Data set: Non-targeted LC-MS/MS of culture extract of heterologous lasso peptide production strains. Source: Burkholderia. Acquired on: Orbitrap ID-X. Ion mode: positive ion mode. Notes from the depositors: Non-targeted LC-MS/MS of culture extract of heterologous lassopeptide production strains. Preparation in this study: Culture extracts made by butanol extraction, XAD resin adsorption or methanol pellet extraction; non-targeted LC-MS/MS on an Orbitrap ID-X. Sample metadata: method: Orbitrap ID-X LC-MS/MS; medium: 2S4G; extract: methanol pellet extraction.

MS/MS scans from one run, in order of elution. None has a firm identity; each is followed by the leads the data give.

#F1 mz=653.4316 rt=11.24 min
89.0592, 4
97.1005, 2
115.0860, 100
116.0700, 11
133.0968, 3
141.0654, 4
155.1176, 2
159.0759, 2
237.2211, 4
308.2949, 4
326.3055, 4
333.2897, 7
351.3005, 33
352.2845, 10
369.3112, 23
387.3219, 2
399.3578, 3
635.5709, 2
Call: Fragments with one fitting formula: 116.0700 C5H10NO2+, 115.0860 C5H11N2O+. Candidate ion formulas, none certain: C42H57N2O4+ (94% of fragment height). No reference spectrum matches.

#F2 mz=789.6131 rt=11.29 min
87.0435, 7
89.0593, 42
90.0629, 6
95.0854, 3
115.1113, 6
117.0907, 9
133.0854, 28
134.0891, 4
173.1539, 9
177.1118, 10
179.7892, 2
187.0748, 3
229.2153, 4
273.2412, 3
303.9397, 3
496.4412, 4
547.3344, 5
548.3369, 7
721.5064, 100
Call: Tentative composition C40H86NO13+. What was isolated is the M+1 isotope of that ion.

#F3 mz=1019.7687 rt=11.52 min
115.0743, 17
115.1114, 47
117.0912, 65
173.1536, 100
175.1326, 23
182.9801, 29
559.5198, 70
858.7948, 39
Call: Fragments with one fitting formula: 173.1536 C10H21O2+, 117.0912 C6H13O2+. Formula: undetermined. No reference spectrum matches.

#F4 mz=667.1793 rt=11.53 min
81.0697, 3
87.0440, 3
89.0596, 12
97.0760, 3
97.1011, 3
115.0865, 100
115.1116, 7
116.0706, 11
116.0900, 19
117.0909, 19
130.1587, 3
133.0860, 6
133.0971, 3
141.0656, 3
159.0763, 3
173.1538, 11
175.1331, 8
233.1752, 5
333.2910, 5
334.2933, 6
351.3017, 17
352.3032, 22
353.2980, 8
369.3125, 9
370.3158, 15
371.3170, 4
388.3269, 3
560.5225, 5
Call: Fragments with one fitting formula: 173.1538 C10H21O2+, 133.0860 C6H13O3+, 117.0909 C6H13O2+, 116.0706 C5H10NO2+, 115.1116 C7H15O+, 115.0865 C5H11N2O+, 89.0596 C4H9O2+. Formula: undetermined. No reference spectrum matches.

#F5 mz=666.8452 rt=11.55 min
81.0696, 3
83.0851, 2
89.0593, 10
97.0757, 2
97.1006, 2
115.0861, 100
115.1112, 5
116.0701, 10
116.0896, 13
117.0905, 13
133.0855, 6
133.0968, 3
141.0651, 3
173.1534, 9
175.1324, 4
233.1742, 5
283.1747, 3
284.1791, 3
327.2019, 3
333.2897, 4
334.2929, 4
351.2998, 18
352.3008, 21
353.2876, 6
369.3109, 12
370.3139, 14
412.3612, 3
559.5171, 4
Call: Fragments with one fitting formula: 116.0701 C5H10NO2+, 115.0861 C5H11N2O+, 89.0593 C4H9O2+. Formula: undetermined. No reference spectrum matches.

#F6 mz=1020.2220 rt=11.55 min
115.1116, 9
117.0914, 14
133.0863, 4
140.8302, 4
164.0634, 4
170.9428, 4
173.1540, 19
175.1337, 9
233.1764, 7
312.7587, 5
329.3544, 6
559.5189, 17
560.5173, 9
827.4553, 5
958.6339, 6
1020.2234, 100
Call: Fragments with one fitting formula: 173.1540 C10H21O2+, 133.0863 C6H13O3+, 117.0914 C6H13O2+, 115.1116 C7H15O+. Possible markers: 133.0863 (polyethylene glycol unit). Formula: undetermined. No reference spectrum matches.

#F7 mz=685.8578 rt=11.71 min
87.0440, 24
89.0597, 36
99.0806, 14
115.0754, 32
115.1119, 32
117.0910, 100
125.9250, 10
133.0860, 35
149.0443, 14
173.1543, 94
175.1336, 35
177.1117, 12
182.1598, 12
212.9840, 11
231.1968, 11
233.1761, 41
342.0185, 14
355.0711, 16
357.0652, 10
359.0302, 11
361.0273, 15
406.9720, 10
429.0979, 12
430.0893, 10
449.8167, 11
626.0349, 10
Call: Fragments with one fitting formula: 173.1543 C10H21O2+, 133.0860 C6H13O3+, 117.0910 C6H13O2+, 115.1119 C7H15O+, 115.0754 C6H11O2+, 99.0806 C6H11O+, 89.0597 C4H9O2+, 87.0440 C4H7O2+. Possible markers: 133.0860 (polyethylene glycol unit), 89.0597 (polyethylene glycol unit). Formula: undetermined. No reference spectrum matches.

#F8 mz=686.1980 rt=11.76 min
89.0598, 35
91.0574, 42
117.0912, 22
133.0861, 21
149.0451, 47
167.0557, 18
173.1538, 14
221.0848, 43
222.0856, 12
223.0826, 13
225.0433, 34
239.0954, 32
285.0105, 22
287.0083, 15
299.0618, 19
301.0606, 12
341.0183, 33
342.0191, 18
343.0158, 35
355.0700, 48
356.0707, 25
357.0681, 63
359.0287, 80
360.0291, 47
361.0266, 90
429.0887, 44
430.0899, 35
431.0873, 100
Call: Fragments with one fitting formula: 173.1538 C10H21O2+, 133.0861 C6H13O3+, 117.0912 C6H13O2+, 89.0598 C4H9O2+. Possible markers: 133.0861 (polyethylene glycol unit), 89.0598 (polyethylene glycol unit). Formula: undetermined. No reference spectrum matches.

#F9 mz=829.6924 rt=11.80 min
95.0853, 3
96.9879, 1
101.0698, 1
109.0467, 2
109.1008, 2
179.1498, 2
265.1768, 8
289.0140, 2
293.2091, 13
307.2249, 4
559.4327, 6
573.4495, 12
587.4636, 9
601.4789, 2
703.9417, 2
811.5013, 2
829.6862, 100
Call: Tentative composition C50H94NaO7+.
Fragment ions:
95.0853: C7H11+
109.1008: C8H13+
265.1768: C14H26NaO3+
293.2091: C16H30NaO3+
307.2249: C17H32NaO3+
559.4327: C33H60NaO5+
573.4495: C34H62NaO5+
587.4636: C35H64NaO5+
601.4789: C36H66NaO5+
829.6862: precursor

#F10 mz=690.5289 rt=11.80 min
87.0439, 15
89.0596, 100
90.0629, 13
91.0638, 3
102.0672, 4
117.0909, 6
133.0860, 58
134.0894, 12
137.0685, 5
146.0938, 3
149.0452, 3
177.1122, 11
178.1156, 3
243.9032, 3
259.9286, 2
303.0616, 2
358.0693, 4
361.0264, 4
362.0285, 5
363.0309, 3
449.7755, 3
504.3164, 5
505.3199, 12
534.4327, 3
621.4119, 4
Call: Fragments with one fitting formula: 133.0860 C6H13O3+, 117.0909 C6H13O2+, 89.0596 C4H9O2+, 87.0439 C4H7O2+. Possible markers: 133.0860 (polyethylene glycol unit), 89.0596 (polyethylene glycol unit). Formula: undetermined. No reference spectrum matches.

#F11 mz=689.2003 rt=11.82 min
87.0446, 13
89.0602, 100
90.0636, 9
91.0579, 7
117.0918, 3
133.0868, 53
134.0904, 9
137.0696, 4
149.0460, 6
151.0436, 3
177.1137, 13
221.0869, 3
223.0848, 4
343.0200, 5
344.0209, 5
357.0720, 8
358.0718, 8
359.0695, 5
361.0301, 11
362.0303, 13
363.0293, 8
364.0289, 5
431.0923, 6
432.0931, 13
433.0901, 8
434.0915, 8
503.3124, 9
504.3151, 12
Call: Fragments with one fitting formula: 149.0460 C6H5N4O+, 89.0602 C4H9O2+, 87.0446 C4H7O2+. Possible markers: 89.0602 (polyethylene glycol unit). Formula: undetermined. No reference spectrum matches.

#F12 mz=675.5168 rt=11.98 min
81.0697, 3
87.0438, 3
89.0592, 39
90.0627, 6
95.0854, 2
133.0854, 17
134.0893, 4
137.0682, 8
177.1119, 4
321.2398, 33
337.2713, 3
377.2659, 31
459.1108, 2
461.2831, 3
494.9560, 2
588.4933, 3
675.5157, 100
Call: Tentative composition C39H72NaO7+.
Fragment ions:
81.0697: C6H9+
87.0438: C4H7O2+
95.0854: C7H11+
321.2398: C18H34NaO3+
337.2713: C19H38NaO3+
377.2659: C21H38NaO4+
675.5157: precursor

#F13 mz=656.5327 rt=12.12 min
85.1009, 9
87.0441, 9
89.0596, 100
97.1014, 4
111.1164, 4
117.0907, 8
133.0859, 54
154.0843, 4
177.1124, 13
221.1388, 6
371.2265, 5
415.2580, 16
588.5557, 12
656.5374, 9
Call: C34H74NO10+; most likely C34H70O10 as [M+NH4]+. No structure assigned.
Candidates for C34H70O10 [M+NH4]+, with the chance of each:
CCCCCCCCCCCCCCCCOCCOCCOCCOCCOCCOCCOCCOCCOCCO: 24%
none of these: 76%
Fragment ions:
85.1009: C6H13+
87.0441: C4H7O2+
97.1014: C7H13+
111.1164: C8H15+
117.0907: C6H13O2+
371.2265: C16H35O9+
656.5374: precursor

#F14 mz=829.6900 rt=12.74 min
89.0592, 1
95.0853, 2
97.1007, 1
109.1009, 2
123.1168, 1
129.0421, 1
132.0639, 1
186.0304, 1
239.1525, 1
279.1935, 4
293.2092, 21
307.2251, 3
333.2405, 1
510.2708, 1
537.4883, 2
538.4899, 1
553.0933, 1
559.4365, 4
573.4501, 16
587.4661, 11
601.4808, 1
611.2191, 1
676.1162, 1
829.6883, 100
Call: Tentative composition C50H94NaO7+.
Fragment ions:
95.0853: C7H11+
109.1009: C8H13+
123.1168: C9H15+
279.1935: C15H28NaO3+
293.2092: C16H30NaO3+
307.2251: C17H32NaO3+
333.2405: C19H34NaO3+
537.4883: C34H65O4+
573.4501: C34H62NaO5+
587.4661: C35H64NaO5+
601.4808: C36H66NaO5+
829.6883: precursor

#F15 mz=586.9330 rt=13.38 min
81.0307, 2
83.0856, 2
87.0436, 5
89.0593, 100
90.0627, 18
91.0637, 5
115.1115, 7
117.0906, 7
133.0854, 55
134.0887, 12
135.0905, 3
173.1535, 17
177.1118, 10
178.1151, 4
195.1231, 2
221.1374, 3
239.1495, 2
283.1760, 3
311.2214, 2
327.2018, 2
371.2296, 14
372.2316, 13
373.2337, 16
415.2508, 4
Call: Fragments with one fitting formula: 173.1535 C10H21O2+, 115.1115 C7H15O+, 89.0593 C4H9O2+, 87.0436 C4H7O2+. Possible markers: 89.0593 (polyethylene glycol unit). Formula: undetermined. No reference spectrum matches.
